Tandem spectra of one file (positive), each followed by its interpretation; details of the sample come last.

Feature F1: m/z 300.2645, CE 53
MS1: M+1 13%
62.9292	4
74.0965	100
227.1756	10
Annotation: Tentative formulas, best first: C16H34N3O2+, score 0.80. Top candidate: [M+H]+ of C16H33N3O2. Assuming C16H34N3O2+: assigned ions: 227.1756 C12H23N2O2+, 74.0965 C4H12N+. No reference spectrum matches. RT 1792 s.

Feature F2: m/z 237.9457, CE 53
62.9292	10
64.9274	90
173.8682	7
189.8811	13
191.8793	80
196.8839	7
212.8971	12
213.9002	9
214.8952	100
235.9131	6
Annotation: Reads as inorganic or metal-containing ion. (p = 0.80) The spectrum may be mixed. RT 1792 s.

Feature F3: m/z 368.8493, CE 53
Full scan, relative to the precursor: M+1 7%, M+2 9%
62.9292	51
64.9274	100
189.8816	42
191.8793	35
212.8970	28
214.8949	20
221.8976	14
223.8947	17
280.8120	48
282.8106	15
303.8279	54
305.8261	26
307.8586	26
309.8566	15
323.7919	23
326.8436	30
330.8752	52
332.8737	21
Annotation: Reads as inorganic or metal-containing ion. (p = 0.80). RT 1793 s.

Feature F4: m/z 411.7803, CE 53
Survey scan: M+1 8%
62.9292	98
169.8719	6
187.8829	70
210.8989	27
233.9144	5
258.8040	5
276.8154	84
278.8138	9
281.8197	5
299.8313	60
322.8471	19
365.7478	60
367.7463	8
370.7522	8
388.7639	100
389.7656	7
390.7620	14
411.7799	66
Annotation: Reads as inorganic or metal-containing ion. (p = 0.80). RT 1793 s.

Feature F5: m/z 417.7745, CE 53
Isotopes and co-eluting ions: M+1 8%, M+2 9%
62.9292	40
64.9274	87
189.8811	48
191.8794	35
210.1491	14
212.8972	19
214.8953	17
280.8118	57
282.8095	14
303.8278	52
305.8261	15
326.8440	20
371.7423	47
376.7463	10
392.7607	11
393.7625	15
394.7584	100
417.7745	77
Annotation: Reads as inorganic or metal-containing ion. (p = 0.80). RT 1794 s.

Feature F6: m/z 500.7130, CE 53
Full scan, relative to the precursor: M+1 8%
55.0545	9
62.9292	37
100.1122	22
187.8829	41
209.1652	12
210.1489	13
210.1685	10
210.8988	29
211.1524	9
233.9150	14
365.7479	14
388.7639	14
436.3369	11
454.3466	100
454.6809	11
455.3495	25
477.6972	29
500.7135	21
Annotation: Reads as inorganic or metal-containing ion. (p = 0.80). RT 1794 s.

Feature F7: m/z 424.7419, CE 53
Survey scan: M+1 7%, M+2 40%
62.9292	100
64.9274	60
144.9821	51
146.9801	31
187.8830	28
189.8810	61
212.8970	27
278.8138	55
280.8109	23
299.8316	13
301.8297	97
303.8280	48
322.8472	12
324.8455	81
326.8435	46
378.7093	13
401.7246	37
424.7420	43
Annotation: Reads as inorganic or metal-containing ion. (p = 0.80). RT 1794 s.

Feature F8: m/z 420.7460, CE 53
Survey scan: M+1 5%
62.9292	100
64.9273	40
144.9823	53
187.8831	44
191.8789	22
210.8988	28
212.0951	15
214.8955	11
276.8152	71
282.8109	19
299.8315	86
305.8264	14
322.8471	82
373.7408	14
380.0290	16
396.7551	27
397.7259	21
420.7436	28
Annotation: Reads as inorganic or metal-containing ion. (p = 0.80). RT 1794 s.

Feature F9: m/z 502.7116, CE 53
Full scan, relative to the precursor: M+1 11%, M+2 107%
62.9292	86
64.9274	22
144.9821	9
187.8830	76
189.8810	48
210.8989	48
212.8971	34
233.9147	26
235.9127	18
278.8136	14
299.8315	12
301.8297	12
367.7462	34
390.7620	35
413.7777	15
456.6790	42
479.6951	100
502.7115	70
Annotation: Reads as inorganic or metal-containing ion. (p = 0.80). RT 1794 s.

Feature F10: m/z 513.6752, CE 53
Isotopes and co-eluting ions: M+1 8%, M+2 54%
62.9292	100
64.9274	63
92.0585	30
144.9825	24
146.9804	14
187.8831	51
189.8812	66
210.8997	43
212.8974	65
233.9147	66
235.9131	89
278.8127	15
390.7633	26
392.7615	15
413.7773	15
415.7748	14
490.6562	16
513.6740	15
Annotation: Reads as inorganic or metal-containing ion. (p = 0.80). RT 1794 s.

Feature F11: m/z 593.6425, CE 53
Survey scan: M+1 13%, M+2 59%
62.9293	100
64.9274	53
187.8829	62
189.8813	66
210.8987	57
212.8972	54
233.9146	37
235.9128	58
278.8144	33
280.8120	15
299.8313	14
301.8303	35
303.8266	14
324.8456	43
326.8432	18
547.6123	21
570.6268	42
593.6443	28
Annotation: Reads as inorganic or metal-containing ion. (p = 0.80). RT 1795 s.

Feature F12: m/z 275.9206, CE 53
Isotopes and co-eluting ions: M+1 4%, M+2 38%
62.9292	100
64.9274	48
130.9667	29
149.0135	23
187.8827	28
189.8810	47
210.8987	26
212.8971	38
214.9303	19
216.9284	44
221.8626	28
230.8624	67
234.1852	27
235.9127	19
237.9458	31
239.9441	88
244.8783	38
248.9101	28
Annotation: Reads as inorganic or metal-containing ion. (p = 0.80). RT 1796 s.

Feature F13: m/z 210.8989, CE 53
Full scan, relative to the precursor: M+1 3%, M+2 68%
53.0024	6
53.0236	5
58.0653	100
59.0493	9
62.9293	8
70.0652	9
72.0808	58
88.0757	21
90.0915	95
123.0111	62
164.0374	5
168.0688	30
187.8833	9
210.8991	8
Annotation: No confident formula. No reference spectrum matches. RT 1796 s.

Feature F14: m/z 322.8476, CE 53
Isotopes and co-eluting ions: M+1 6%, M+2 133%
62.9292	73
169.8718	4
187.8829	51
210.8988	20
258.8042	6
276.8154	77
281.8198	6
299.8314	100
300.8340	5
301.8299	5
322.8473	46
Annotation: Reads as inorganic or metal-containing ion. (p = 0.80). RT 1797 s.

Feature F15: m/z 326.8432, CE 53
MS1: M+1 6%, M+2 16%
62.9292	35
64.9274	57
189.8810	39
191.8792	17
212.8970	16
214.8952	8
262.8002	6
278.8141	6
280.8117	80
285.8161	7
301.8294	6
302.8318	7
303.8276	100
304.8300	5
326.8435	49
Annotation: Reads as inorganic or metal-containing ion. (p = 0.80). RT 1797 s.

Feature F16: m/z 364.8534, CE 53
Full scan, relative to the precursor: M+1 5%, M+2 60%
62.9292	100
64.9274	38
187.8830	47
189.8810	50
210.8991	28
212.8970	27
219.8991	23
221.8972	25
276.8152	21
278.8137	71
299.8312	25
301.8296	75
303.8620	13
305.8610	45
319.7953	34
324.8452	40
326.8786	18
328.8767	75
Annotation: Reads as inorganic or metal-containing ion. (p = 0.80). RT 1797 s.

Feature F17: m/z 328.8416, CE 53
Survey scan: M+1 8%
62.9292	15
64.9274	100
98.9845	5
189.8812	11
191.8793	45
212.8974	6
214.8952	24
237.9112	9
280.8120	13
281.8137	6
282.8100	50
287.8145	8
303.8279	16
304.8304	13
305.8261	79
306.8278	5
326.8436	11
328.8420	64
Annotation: Reads as inorganic or metal-containing ion. (p = 0.80). RT 1797 s.

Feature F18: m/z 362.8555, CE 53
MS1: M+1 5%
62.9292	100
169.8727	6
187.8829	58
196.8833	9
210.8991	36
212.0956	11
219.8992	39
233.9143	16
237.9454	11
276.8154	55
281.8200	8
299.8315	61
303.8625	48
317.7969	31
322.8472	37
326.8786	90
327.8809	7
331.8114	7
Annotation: Reads as inorganic or metal-containing ion. (p = 0.80). RT 1797 s.

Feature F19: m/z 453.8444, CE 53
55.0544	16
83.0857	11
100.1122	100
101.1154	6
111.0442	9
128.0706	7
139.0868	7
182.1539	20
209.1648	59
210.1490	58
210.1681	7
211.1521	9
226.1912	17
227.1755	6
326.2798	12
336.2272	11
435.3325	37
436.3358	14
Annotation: Small ions: 139.0868 C7H11N2O+, 128.0706 C6H10NO2+, 111.0442 C6H7O2+, 100.1122 C6H14N+, 83.0857 C6H11+, 55.0544 C4H7+. No confident formula. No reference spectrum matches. The spectrum may be mixed. RT 1798 s.

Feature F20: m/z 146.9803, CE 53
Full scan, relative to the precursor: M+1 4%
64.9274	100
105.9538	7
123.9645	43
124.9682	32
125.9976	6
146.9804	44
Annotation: Reads as inorganic or metal-containing ion. (p = 0.80). RT 1799 s.

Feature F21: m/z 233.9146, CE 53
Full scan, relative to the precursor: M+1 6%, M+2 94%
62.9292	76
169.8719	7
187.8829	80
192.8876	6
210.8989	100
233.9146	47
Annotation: Reads as inorganic or metal-containing ion. (p = 0.80). RT 1800 s.

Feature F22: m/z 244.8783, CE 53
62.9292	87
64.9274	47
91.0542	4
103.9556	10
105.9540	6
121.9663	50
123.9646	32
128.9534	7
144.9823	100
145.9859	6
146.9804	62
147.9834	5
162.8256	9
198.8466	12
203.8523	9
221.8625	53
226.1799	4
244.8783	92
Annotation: Reads as inorganic or metal-containing ion. (p = 0.80). RT 1800 s.

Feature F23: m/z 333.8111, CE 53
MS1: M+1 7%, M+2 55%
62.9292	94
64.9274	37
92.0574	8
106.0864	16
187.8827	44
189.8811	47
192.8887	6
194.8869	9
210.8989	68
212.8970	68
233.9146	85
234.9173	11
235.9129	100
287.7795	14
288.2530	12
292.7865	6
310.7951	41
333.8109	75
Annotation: Reads as inorganic or metal-containing ion. (p = 0.80). RT 1801 s.

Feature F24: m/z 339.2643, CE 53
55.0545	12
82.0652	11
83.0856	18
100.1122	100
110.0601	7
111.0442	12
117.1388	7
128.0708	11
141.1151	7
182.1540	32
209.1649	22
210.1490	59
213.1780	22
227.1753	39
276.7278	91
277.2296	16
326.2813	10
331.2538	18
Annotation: Small ions: 128.0708 C6H10NO2+, 117.1388 C6H17N2+, 111.0442 C6H7O2+, 110.0601 C6H8NO+, 100.1122 C6H14N+, 83.0856 C6H11+, 82.0652 C5H8N+, 55.0545 C4H7+. No confident formula. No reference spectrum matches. RT 1801 s.

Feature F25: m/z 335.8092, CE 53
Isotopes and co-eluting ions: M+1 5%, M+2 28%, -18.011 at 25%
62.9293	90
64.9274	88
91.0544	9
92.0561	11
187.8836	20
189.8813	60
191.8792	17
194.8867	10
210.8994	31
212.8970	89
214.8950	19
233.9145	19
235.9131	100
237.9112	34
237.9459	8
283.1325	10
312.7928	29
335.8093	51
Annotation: Reads as inorganic or metal-containing ion. (p = 0.80). RT 1801 s.

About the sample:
Instrument: Thermo Q Exactive Orbitrap
Study design: Ovarian cancer cell lines OVCAR-5 and CaOV3 and their carboplatin-resistant derivatives were compared by untargeted metabolomics to find features of chemoresistance. Media-only controls, extraction blanks and pooled QCs were also run.
Sample: method: MS/MS positive mode; run type: pooled QC; material: Cultured cells; chromatography: HILIC; SeQuant ZIC-pHILIC (150 x 4.2 mm, 5 um)
Dataset: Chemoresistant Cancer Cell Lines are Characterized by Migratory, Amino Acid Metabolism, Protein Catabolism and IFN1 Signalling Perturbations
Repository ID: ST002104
